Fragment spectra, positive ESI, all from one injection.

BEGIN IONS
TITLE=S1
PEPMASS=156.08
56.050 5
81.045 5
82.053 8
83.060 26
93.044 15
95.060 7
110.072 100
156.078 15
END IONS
Small ions: 56.050 C3H6N+. Formula: undetermined. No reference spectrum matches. Elutes at 760 s.

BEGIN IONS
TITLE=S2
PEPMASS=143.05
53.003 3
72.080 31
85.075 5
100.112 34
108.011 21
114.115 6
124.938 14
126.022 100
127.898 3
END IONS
Formula: undetermined. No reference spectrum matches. Elutes at 766 s.

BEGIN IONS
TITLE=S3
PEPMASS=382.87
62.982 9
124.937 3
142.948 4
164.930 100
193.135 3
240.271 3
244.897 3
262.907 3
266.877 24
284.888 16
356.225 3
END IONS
Likely inorganic or metal-containing ion. Estimated probability 0.80. Elutes at 767 s.

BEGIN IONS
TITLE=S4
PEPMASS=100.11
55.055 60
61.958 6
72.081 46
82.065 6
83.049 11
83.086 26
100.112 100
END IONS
Formula: undetermined. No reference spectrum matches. Elutes at 770 s.

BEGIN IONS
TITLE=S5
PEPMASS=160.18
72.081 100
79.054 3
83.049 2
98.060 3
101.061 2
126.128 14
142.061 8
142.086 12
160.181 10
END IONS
Small ions: 72.081 C4H10N+. Formula: undetermined. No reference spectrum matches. Elutes at 773 s.

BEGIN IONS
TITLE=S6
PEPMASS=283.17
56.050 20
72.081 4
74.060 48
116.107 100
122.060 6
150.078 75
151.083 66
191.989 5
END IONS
Small ions: 150.078 C6H8N5+, 116.107 C6H14NO+, 74.060 C3H8NO+, 56.050 C3H6N+. Formula: undetermined. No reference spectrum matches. Elutes at 778 s.

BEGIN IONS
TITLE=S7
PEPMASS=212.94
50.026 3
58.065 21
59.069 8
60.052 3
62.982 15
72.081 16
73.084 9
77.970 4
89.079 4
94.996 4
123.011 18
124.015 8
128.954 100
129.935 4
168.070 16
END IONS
Formula: undetermined. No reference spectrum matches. Elutes at 779 s.

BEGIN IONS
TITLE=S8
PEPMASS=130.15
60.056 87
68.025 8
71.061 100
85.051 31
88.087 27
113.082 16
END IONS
Formula: undetermined. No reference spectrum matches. Elutes at 782 s.

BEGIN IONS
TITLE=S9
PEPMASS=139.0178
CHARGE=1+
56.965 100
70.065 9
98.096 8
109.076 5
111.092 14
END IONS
Likely inorganic or metal-containing ion. Estimated probability 0.80. Elutes at 811 s.

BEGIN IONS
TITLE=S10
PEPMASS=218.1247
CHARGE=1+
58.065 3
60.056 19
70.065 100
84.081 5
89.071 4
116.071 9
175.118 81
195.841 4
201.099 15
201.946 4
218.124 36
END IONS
Small ions: 70.065 C4H8N+. Possible markers: 70.065 (proline immonium). Formula: undetermined. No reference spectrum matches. Elutes at 818 s.

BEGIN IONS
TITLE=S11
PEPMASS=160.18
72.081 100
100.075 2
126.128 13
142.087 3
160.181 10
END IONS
Small ions: 72.081 C4H10N+. Formula: undetermined. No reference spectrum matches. Elutes at 822 s.

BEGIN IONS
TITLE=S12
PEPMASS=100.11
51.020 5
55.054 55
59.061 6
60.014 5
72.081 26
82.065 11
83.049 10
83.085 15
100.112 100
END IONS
Small ions: 83.085 C6H11+. Formula: undetermined. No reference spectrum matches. Elutes at 826 s.

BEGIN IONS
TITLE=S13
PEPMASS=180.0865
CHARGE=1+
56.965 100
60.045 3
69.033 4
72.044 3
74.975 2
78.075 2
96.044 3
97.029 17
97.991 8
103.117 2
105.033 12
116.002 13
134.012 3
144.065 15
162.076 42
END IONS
Small ions: 162.076 C6H12NO4+. Formula: undetermined. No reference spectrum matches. Elutes at 830 s.

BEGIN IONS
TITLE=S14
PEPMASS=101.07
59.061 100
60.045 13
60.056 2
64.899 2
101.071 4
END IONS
Small ions: 60.045 C2H6NO+, 59.061 C2H7N2+. Formula: undetermined. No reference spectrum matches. Elutes at 831 s.

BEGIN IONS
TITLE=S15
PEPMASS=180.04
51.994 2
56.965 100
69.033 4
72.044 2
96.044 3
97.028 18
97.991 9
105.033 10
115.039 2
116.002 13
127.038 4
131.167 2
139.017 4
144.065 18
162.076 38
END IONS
Small ions: 97.028 C5H5O2+. Formula: undetermined. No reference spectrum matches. Elutes at 834 s.

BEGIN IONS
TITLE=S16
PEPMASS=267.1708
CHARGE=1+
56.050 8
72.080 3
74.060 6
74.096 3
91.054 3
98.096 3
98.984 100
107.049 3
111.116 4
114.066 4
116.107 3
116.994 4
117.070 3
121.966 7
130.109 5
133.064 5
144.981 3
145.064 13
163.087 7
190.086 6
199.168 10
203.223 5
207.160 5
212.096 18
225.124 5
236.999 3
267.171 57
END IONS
Small ions: 74.060 C3H8NO+, 56.050 C3H6N+. Formula: undetermined. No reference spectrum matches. Elutes at 846 s.

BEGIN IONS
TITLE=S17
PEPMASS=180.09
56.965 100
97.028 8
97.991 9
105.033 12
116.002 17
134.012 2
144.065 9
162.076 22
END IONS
Formula: undetermined. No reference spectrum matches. Elutes at 846 s.

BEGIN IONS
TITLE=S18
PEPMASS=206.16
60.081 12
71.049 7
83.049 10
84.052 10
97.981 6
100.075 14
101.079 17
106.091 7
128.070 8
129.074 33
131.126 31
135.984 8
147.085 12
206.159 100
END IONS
Formula: undetermined. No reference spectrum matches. Elutes at 879 s.

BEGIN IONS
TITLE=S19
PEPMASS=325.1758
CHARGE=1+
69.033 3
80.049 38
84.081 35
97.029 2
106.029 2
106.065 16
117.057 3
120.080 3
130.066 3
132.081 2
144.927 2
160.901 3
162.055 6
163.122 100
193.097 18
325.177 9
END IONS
Small ions: 106.065 C7H8N+, 84.081 C5H10N+, 80.049 C5H6N+. Possible markers: 84.081 (lysine or pipecolate immonium). Formula: undetermined. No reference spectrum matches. Elutes at 892 s.

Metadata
Source: Homo sapiens
Instrument: Q Exactive
Clinical group: resistant hypertension patients
Smoking: Smoker
Extract: chloroform/methanol/water (1:3:1)
Method: pHILIC, Q Exactive, positive mode MS/MS
Material: urine
Dataset: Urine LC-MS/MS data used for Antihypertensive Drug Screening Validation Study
